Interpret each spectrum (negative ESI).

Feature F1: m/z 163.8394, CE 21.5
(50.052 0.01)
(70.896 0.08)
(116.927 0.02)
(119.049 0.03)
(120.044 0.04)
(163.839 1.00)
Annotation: Reads as inorganic or metal-containing ion. This scan alone may not settle the call. Estimated probability 0.78. tR 27.3 min.

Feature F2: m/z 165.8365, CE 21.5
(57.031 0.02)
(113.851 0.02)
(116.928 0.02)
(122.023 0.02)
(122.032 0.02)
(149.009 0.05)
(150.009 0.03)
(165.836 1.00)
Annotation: Reads as inorganic or metal-containing ion. This scan alone may not settle the call. Estimated probability 0.78. tR 27.3 min.

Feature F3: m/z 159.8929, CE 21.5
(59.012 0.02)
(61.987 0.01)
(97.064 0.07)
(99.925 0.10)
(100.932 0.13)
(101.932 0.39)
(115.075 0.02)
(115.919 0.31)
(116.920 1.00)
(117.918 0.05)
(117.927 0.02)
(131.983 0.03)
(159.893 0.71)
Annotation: Reads as inorganic or metal-containing ion. Estimated probability 0.80. The spectrum may be mixed. tR 27.3 min.

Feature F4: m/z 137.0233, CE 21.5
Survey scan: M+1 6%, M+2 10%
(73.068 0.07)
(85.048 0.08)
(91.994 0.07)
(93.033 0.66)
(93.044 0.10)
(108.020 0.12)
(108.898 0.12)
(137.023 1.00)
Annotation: Neutral losses: CO2 to 93.033. No formula scored well. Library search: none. tR 27.3 min.

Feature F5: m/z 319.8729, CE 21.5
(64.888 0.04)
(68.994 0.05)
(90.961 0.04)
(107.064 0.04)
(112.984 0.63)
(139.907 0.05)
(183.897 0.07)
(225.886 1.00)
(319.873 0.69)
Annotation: Reads as inorganic or metal-containing ion. Estimated probability 0.80. tR 27.3 min.

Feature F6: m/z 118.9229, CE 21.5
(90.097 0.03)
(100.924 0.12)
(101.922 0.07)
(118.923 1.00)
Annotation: Reads as inorganic or metal-containing ion. This scan alone may not settle the call. Estimated probability 0.78. The spectrum may be mixed. tR 27.3 min.

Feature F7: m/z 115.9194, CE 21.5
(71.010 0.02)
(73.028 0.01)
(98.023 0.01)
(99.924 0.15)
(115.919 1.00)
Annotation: Reads as inorganic or metal-containing ion. Estimated probability 0.80. tR 27.3 min.

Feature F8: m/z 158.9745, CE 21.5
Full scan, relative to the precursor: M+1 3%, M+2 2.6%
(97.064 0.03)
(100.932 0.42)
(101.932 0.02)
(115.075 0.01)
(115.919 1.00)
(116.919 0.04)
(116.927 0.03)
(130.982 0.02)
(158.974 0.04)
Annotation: Reads as inorganic or metal-containing ion. Estimated probability 0.80. tR 27.3 min.

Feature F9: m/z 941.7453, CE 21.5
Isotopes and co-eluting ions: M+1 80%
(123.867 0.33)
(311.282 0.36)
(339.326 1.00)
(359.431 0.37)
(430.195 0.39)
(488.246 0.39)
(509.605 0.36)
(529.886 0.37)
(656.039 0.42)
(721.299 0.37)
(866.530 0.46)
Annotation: Ion formula probably C58H101O9-. This scan alone may not settle the call. Some main peaks are unassigned, so the spectrum may be mixed. tR 27.3 min.

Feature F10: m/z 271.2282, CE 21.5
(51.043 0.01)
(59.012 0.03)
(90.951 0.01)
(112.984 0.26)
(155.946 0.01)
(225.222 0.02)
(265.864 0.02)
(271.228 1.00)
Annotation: Ion formula probably C16H31O3-. This scan alone may not settle the call. The spectrum may be mixed. tR 27.3 min.

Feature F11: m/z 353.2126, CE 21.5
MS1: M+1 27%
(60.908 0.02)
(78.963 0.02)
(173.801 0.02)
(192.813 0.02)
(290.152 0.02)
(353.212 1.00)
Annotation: Ion formula probably C23H29O3-. This scan alone may not settle the call. tR 27.3 min.

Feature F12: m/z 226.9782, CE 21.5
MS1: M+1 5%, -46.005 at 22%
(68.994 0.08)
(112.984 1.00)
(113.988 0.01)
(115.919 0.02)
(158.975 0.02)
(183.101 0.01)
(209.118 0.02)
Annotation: Reads as inorganic or metal-containing ion. This scan alone may not settle the call. Estimated probability 0.78. tR 27.3 min.

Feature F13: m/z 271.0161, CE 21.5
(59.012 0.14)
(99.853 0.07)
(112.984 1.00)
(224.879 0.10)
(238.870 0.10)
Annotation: Reads as inorganic or metal-containing ion. Estimated probability 0.80. The spectrum may be mixed. tR 27.4 min.

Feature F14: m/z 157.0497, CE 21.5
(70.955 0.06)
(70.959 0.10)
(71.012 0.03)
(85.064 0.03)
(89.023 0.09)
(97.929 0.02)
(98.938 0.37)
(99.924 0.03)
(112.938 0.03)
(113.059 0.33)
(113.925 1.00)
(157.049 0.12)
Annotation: Reads as inorganic or metal-containing ion. Estimated probability 0.80. The spectrum may be mixed. tR 27.4 min.

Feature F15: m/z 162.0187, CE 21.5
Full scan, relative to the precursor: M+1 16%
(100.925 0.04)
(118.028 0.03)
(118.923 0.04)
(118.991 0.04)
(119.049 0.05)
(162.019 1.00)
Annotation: Reads as inorganic or metal-containing ion. This scan alone may not settle the call. Estimated probability 0.78. tR 27.4 min.

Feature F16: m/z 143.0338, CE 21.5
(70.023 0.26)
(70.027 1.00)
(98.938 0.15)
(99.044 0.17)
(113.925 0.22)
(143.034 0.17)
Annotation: Reads as inorganic or metal-containing ion. This scan alone may not settle the call. Estimated probability 0.78. The spectrum may be mixed. tR 27.4 min.

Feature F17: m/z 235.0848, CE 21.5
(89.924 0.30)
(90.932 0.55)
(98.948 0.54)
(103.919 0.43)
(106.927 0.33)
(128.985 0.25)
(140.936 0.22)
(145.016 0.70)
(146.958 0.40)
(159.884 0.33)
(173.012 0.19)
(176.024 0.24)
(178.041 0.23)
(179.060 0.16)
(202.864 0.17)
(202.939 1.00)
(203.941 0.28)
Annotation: Reads as inorganic or metal-containing ion. This scan alone may not settle the call. Estimated probability 0.78. tR 27.4 min.

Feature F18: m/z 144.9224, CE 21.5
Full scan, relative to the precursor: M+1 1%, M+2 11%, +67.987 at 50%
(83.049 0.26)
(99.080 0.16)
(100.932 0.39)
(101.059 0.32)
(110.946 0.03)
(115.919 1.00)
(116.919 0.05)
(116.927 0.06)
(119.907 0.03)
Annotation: Reads as inorganic or metal-containing ion. Estimated probability 0.80. tR 27.4 min.

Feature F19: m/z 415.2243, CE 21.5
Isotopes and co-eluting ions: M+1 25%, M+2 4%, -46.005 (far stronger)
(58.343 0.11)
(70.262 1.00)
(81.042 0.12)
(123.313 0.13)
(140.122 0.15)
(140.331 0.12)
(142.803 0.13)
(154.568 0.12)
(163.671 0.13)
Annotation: Ion formula probably C23H31N2O5-. This ion alone may not settle the call. Some main peaks are unassigned, so the spectrum may be mixed. tR 27.4 min.

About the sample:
Organism or sample type: Solanum lycopersicum
MS platform: Thermo Q Exactive Plus Orbitrap
Preparation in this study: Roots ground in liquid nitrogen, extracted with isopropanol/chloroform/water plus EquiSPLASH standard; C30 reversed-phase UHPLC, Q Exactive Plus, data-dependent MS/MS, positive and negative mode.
Sample: material: roots; strain: Moneymaker; treatment: hypoxia (48 h waterlogging); method: C30 reversed phase, negative mode; extract: isopropanol/chloroform/methanol lipid extraction
Project: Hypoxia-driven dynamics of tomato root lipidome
